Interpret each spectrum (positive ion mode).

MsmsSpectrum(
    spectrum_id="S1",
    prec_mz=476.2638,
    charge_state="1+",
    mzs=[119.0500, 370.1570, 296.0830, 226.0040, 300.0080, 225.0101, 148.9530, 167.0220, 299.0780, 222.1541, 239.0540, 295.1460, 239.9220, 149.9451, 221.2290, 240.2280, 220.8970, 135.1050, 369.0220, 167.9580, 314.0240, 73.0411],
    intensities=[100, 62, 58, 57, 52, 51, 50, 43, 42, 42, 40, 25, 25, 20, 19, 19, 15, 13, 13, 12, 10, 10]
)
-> Likely siloxane background ion. This scan alone may not settle the call. (p = 0.93). Eluted at 690 s.

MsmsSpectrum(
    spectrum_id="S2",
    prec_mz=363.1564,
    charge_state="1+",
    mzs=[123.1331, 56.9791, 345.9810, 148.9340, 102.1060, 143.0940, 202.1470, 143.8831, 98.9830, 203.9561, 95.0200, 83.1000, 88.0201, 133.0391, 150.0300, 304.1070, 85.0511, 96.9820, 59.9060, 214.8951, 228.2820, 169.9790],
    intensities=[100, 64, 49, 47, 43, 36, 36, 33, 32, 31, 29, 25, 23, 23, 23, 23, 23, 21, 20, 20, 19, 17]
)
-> Best ion formula, uncertain: C21H24NaO4+. This scan alone may not settle the call. Some main peaks are unassigned, so the spectrum may be mixed. Eluted at 690 s.

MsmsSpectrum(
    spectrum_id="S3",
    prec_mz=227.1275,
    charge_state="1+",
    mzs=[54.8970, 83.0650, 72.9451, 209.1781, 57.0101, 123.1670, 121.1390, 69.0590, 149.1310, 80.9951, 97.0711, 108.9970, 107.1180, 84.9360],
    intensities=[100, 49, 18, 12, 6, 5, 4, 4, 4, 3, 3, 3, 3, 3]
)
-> Ion formula C12H19O4+; adduct and structure open. This scan alone may not settle the call. Some main peaks are unassigned, so the spectrum may be mixed. Eluted at 691 s.

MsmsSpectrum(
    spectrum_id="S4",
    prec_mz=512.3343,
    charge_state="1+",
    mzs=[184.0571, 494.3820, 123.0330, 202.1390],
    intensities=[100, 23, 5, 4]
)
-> Ion formula C24H51NO8P+; adduct and structure open. This scan alone may not settle the call. Eluted at 691 s.

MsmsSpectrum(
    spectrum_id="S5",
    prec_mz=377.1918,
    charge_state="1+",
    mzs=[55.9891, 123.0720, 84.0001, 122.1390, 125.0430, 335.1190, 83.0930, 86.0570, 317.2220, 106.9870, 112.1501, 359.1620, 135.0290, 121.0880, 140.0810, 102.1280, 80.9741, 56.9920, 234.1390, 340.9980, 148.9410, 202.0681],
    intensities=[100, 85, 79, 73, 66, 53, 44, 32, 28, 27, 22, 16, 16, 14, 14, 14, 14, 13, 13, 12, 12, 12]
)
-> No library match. Formula: undetermined. Eluted at 691 s.

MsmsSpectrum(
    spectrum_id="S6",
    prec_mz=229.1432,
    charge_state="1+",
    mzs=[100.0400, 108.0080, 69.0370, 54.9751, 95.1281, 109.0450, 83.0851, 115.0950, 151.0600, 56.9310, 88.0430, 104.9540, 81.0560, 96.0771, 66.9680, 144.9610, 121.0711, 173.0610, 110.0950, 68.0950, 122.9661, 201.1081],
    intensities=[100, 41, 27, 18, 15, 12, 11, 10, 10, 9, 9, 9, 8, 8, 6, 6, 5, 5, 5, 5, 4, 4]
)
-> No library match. Formula: undetermined. Losses from the precursor: C6H10O4 to 83.0851. Eluted at 691 s.

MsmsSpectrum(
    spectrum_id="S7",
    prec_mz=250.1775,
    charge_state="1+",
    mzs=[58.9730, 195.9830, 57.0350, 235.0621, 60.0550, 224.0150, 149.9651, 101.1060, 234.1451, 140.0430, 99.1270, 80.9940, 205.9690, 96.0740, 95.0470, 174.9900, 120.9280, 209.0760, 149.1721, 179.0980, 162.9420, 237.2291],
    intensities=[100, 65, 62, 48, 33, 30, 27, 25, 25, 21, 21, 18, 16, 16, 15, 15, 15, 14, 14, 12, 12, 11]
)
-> Best ion formula, uncertain: C13H25NNaO2+. This ion alone may not settle the call. Some main peaks are unassigned, so the spectrum may be mixed. Eluted at 691 s.

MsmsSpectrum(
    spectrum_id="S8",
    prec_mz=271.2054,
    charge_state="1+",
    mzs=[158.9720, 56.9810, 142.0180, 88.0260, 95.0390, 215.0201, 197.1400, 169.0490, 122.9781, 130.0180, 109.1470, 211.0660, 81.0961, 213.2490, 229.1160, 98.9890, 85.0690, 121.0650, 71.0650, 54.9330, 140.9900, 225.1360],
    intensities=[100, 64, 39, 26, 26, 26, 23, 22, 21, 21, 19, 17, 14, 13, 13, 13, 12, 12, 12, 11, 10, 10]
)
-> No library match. Formula: undetermined. Eluted at 691 s.

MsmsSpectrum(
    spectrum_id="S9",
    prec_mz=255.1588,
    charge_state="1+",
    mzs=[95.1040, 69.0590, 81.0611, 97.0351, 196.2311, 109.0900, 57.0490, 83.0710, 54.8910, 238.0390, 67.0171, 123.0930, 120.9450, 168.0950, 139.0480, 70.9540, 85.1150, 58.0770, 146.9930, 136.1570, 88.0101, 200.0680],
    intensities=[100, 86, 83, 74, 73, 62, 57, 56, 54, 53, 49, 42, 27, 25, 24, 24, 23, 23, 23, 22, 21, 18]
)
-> Best ion formula, uncertain: C14H23O4+. This scan alone may not settle the call. Some main peaks are unassigned, so the spectrum may be mixed. Eluted at 691 s.

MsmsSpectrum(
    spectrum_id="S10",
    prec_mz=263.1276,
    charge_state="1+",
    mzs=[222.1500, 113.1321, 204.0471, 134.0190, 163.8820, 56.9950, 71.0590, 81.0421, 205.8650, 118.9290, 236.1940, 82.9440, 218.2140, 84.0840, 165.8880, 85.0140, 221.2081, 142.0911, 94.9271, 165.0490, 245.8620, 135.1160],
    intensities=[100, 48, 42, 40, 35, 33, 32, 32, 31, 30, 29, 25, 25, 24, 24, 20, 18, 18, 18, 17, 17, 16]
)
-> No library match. Formula: undetermined. Eluted at 692 s.

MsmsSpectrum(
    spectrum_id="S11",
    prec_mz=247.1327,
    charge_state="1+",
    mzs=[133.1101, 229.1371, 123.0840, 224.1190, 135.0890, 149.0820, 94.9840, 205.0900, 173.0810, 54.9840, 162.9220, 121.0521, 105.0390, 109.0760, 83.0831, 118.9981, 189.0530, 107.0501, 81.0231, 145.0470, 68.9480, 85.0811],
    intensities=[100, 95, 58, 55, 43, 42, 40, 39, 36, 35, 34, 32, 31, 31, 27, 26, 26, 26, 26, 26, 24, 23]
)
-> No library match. Formula: undetermined. Eluted at 692 s.

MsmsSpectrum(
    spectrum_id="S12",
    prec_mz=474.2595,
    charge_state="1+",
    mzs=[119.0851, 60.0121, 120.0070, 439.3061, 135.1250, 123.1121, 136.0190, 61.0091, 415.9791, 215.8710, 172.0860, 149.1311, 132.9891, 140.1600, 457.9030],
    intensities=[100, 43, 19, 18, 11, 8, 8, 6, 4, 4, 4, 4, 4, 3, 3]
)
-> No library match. Formula candidates: C21H42NNaO7P+ (45% of fragment height). Eluted at 692 s.

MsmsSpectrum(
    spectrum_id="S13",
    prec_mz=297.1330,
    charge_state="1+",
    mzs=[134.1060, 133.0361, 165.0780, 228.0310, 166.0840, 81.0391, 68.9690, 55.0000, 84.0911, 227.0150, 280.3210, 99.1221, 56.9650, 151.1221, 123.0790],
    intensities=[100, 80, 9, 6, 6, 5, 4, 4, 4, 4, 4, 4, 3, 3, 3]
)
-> Best ion formula, uncertain: C15H21O6+. This ion alone may not settle the call. Some main peaks are unassigned, so the spectrum may be mixed. Eluted at 692 s.

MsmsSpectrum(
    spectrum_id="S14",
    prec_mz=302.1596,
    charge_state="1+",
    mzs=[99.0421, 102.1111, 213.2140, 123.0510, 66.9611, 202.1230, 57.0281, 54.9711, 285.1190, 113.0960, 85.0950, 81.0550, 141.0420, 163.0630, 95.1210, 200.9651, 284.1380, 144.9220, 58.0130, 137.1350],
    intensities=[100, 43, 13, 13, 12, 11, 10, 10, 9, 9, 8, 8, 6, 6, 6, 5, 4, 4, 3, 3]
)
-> Ion formula C14H24NO6+; adduct and structure open. This scan alone may not settle the call. Some main peaks are unassigned, so the spectrum may be mixed. Eluted at 692 s.

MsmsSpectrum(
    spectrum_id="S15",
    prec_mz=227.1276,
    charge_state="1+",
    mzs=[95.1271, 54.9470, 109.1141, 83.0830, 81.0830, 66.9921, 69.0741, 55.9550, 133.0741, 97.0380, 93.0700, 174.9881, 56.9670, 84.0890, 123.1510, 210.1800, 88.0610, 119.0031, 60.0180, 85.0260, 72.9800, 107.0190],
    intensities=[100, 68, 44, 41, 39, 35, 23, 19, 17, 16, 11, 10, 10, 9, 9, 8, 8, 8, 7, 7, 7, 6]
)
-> Ion formula C12H19O4+; adduct and structure open. This scan alone may not settle the call. Some main peaks are unassigned, so the spectrum may be mixed. Eluted at 692 s.

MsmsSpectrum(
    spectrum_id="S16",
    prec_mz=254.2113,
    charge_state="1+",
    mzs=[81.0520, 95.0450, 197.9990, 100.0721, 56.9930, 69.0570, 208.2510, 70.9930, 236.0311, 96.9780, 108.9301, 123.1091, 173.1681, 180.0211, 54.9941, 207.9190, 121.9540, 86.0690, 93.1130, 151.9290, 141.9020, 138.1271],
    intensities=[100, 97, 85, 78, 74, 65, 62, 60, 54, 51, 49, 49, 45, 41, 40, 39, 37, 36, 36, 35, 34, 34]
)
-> Best ion formula, uncertain: C15H28NO2+. Eluted at 692 s.

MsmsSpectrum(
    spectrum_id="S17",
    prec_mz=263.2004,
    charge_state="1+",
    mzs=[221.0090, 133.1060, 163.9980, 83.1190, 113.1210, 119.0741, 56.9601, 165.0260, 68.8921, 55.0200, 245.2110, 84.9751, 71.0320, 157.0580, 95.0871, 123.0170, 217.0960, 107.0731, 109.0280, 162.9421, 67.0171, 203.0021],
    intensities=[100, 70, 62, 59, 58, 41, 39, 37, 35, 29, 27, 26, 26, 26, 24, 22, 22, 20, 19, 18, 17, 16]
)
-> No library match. Formula: undetermined. Eluted at 692 s.

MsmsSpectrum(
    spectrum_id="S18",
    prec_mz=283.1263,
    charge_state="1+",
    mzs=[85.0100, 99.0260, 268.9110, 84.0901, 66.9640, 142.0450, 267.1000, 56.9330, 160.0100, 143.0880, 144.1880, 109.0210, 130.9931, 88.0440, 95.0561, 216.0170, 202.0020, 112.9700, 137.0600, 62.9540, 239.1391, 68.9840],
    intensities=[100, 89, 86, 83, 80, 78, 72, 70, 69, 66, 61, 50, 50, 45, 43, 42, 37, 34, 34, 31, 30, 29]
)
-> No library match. Formula: undetermined. Eluted at 693 s.

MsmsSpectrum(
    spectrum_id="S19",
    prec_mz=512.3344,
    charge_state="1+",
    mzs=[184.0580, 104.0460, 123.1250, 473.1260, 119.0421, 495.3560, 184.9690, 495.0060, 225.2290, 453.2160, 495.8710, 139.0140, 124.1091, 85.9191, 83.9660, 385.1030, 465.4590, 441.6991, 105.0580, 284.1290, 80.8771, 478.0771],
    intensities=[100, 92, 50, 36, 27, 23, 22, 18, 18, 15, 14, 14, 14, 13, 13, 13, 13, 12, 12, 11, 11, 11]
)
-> Best ion formula, uncertain: C24H51NO8P+. This scan alone may not settle the call. Some main peaks are unassigned, so the spectrum may be mixed. Eluted at 693 s.

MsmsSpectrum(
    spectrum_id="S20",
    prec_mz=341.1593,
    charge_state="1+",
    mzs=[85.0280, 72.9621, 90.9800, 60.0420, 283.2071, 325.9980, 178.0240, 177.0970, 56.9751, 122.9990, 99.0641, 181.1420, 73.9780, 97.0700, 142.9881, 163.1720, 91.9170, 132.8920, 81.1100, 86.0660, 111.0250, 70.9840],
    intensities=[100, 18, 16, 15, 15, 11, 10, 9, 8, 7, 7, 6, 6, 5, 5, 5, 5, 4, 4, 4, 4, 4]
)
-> Best ion formula, uncertain: C17H25O7+. (p = 0.54). Eluted at 693 s.
Peak assignments: 85.0280 C4H5O2+

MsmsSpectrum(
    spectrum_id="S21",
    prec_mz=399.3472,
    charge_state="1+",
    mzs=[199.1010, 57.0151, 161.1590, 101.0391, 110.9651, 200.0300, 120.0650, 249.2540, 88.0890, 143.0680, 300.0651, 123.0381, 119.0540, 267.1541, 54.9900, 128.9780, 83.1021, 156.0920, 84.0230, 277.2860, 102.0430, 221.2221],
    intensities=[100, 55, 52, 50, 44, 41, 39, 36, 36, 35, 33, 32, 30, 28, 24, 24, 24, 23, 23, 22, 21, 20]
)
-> Best ion formula, uncertain: C24H47O4+. This scan alone may not settle the call. Some main peaks are unassigned, so the spectrum may be mixed. Eluted at 693 s.

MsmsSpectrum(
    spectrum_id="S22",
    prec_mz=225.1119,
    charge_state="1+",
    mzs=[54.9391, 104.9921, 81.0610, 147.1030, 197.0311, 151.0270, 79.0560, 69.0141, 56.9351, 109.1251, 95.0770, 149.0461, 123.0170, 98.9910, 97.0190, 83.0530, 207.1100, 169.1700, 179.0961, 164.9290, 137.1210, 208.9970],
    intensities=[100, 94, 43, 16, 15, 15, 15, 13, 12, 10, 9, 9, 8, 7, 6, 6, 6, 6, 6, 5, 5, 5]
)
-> Ion formula C12H17O4+; adduct and structure open. This scan alone may not settle the call. Eluted at 693 s.

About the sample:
Source: Homo sapiens
Acquired on: Orbitrap Eclipse
Material: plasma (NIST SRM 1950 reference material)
Method: MS/MS in quadrupole linear ion trap
Data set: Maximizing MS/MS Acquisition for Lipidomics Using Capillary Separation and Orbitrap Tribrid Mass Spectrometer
Keywords: lipidomics, nanoLC, tribrid instrument
